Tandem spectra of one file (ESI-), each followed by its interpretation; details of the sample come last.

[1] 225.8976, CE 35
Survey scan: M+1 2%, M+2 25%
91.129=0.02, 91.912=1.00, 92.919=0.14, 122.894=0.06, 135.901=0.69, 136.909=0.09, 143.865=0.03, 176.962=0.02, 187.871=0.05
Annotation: Reads as inorganic or metal-containing ion. Estimated probability 0.80. Retention time: 160 s.

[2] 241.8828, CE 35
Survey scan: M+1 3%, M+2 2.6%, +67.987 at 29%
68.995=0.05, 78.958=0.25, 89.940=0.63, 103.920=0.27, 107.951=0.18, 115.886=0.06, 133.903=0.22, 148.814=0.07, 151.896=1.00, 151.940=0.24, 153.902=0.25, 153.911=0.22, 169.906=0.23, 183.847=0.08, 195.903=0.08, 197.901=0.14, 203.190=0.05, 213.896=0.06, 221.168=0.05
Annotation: Reads as inorganic or metal-containing ion. Estimated probability 0.80. Retention time: 169 s.

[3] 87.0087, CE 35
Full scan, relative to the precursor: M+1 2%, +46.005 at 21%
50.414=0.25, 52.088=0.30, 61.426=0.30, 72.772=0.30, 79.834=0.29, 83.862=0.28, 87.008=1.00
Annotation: Tentative composition C3H3O3-. This ion alone may not settle the call. Some main peaks are unassigned, so the spectrum may be mixed. Retention time: 165 s.

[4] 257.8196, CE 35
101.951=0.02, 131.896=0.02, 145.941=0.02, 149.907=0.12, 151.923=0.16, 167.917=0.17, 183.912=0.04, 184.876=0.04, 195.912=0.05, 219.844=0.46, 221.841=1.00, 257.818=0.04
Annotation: Reads as inorganic or metal-containing ion. Estimated probability 0.80. Retention time: 167 s.

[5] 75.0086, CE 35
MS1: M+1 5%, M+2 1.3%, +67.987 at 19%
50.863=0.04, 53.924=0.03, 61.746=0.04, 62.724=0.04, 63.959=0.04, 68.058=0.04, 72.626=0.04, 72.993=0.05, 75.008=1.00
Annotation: Tentative composition C2H3O3-. Retention time: 159 s.

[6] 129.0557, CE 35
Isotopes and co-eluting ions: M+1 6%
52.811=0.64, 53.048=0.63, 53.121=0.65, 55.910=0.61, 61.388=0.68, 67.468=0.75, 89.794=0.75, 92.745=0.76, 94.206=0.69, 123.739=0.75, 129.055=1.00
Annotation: Tentative composition C6H9O3-. This scan alone may not settle the call. Some main peaks are unassigned, so the spectrum may be mixed. Retention time: 164 s.

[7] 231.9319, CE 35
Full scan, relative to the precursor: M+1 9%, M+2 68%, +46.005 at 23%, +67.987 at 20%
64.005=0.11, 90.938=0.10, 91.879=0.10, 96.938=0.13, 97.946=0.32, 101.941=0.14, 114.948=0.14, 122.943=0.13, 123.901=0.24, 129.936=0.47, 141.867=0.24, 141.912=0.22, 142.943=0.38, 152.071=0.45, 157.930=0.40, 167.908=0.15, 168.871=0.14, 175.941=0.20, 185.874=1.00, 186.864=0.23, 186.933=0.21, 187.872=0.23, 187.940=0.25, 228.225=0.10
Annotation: Reads as inorganic or metal-containing ion. Estimated probability 0.80. Retention time: 162 s.

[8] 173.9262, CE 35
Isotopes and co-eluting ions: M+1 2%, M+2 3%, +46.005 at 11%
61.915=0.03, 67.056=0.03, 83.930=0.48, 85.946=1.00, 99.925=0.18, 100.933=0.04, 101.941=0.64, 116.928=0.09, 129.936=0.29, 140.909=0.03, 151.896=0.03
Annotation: Reads as inorganic or metal-containing ion. Estimated probability 0.80. Retention time: 168 s.

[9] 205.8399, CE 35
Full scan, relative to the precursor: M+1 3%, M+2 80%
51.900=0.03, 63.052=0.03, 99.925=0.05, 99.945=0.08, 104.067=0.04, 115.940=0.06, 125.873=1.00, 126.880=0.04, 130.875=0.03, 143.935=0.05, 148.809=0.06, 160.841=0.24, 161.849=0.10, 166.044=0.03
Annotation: Reads as inorganic or metal-containing ion. Estimated probability 0.80. Retention time: 161 s.

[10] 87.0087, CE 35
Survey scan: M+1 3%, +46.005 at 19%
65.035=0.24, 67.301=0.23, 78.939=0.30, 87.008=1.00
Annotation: Tentative composition C3H3O3-. This ion alone may not settle the call. Retention time: 170 s.

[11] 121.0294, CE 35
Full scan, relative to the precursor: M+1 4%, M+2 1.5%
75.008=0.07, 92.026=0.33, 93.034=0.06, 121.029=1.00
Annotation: [M-H]- of C7H6O2; a weak lead is 4-hydroxybenzaldehyde, O=Cc1ccc(O)cc1 or something close to it. Likely class: Organooxygen compounds. Estimated probability 0.64. Retention time: 167 s.
Structure candidates for C7H6O2 [M-H]-, most likely first: 4-hydroxybenzaldehyde, O=Cc1ccc(O)cc1, p=0.50; 3-Hydroxybenzaldehyde, O=Cc1cccc(O)c1, p=0.18; 3-(hydroxymethylidene)cyclopenta-1,4-diene-1-carbaldehyde, O=CC1=CC(=CO)C=C1, p=0.04; none of these, p=0.28
Annotated peaks: 92.026 C6H4O-•; 93.034 C6H5O- loss of CO; 121.029 C7H5O2- (precursor)

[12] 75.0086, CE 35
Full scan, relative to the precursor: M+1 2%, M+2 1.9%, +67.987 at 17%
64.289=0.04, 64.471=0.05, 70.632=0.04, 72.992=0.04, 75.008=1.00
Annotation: Ion formula C2H3O3-; adduct and structure open. This scan alone may not settle the call. Retention time: 165 s.

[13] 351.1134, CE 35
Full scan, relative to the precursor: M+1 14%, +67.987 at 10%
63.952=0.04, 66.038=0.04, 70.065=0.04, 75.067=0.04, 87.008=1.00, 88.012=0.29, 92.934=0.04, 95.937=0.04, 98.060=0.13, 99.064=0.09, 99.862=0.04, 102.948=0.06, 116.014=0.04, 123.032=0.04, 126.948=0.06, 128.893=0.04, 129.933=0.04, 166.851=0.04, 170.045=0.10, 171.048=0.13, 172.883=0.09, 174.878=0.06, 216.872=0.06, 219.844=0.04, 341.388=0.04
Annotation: Likely formula C13H21NO10 ([M-H]-, ion C13H20NO10-). Likely class: Organooxygen compounds. The selected precursor is its M+1 isotope peak. Estimated probability 0.90. Retention time: 163 s.

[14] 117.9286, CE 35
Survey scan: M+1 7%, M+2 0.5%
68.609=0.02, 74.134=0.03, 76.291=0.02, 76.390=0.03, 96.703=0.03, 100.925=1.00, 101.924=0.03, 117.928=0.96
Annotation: Reads as inorganic or metal-containing ion. This scan alone may not settle the call. Estimated probability 0.78. Retention time: 160 s.

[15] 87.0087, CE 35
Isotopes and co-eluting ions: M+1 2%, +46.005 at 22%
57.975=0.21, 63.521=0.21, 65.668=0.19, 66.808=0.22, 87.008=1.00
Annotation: Tentative composition C3H3O3-. This ion alone may not settle the call. Retention time: 160 s.

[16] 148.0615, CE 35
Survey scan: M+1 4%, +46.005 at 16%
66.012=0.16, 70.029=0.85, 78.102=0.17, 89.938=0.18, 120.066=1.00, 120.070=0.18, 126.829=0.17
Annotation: Tentative composition C5H10NO4-. This scan alone may not settle the call. Estimated probability 0.89. Retention time: 160 s.
Annotated peaks: 70.029 C3H4NO- loss of C2H6O3; 120.066 C4H10NO3- loss of CO

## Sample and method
Source: Homo sapiens
Instrument: Thermo Fusion Tribrid Orbitrap
Treatment: after FMT-AID
Material: colon biopsy
Clinical group: ulcerative colitis
Sample metadata: sample source: Biopsy; factor: Post-FMT; chromatography: Reversed phase; ACQUITY UPLC CSH C18 (100 x 1 mm, 1.7 um)
Project: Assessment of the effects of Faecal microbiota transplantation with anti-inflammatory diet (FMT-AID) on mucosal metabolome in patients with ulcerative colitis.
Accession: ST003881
